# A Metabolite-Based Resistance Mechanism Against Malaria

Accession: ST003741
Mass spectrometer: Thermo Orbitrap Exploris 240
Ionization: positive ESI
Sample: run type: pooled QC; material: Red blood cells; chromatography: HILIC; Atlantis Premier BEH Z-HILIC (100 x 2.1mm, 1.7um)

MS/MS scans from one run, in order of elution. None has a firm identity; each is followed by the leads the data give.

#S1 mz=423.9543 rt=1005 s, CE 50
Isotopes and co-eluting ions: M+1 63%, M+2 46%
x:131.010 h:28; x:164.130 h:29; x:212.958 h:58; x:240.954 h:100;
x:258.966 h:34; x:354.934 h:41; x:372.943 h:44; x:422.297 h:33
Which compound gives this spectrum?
Likely inorganic or metal-containing ion.

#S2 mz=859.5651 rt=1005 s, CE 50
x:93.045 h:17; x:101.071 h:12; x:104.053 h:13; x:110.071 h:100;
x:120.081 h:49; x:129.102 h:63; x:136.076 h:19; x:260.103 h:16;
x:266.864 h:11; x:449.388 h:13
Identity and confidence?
Fragments with one fitting formula: 136.076 C8H10NO+, 129.102 C6H13N2O+, 120.081 C8H10N+, 110.071 C5H8N3+, 101.071 C4H9N2O+, 93.045 C5H5N2+. The spectrum may be mixed.

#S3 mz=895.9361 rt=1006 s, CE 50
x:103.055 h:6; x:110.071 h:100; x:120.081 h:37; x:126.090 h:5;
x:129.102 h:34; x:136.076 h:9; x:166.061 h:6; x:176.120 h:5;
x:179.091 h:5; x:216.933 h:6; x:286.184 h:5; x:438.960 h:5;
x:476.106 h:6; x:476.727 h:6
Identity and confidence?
Fragments with one fitting formula: 136.076 C8H10NO+, 129.102 C6H13N2O+, 120.081 C8H10N+, 110.071 C5H8N3+, 103.055 C8H7+.
